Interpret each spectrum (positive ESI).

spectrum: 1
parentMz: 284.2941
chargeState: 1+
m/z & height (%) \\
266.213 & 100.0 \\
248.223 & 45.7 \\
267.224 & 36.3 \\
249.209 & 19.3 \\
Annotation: Ion formula probably C18H38NO+. This scan alone may not settle the call. Much of the strong signal is not assigned to this ion. RT 1737 s.

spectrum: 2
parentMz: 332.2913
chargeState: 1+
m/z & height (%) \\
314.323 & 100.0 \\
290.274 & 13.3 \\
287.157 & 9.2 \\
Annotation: Ion formula probably C20H39NNaO+. This ion alone may not settle the call. Much of the strong signal is not assigned to this ion. RT 1744 s.

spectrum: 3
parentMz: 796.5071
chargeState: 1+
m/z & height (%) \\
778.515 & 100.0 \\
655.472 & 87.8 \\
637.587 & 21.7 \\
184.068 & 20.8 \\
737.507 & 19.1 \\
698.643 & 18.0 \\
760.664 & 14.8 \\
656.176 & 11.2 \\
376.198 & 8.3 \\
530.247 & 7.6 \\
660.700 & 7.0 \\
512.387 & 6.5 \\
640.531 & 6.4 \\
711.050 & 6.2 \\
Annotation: Ion formula probably C43H75NO10P+. This scan alone may not settle the call. RT 1708 s.

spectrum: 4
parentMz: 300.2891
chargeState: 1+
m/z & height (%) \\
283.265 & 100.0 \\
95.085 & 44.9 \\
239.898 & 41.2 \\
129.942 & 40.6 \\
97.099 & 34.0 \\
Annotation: Ion formula C18H38NO2+; adduct and structure open. RT 1640 s.

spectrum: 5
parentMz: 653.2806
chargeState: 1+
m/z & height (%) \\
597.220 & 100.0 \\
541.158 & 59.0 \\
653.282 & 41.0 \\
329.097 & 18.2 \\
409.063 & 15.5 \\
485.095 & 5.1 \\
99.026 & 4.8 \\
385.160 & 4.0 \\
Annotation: Ranked ion formulas (unconfirmed): C29H49O14S+, score 0.33; C36H42N2NaO8+, score 0.20. Losses from the precursor: C4H8 to 597.220. RT 1611 s.

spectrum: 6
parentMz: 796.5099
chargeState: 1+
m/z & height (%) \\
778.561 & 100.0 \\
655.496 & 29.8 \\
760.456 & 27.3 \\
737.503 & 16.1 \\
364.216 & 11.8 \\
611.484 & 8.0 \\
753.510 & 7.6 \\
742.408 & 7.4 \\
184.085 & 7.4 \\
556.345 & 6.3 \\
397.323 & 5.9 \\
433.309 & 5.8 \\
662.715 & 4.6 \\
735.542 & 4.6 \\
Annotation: Ion formula C43H75NO10P+; adduct and structure open. This scan alone may not settle the call. Much of the strong signal is not assigned to this ion. RT 1609 s.

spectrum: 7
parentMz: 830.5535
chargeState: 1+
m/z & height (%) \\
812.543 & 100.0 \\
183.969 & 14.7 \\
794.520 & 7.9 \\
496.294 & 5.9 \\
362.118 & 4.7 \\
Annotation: Ion formula probably C44H81NO11P+. This scan alone may not settle the call. RT 1698 s.
Fragment ions: 812.543 = C44H79NO10P+ loss of H2O

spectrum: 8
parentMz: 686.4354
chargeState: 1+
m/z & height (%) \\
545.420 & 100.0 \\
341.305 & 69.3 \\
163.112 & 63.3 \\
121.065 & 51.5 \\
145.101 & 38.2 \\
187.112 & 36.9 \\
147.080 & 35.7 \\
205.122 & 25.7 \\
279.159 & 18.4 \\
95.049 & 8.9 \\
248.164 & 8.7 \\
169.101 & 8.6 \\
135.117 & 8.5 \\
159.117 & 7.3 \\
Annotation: Ranked ion formulas (unconfirmed): C36H65NO9P+, score 0.35. Losses from the precursor: C2H8NO4P to 545.420. Fragments with one fitting formula: 169.101 C13H13+, 163.112 C11H15O+, 159.117 C12H15+, 145.101 C11H13+, 135.117 C10H15+, 121.065 C8H9O+, 95.049 C6H7O+. RT 1701 s.

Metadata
Source: Mus musculus
Instrument: LTQ Orbitrap Velos
Sample: method: LC-MS/MS lipidomics, positive mode, C18 150 mm; treatment: West Nile virus E218A mutant; material: brain cortex; strain: C57BL/6J; time: 2 days; extract: MPLEx chloroform/methanol, lipid phase
Title: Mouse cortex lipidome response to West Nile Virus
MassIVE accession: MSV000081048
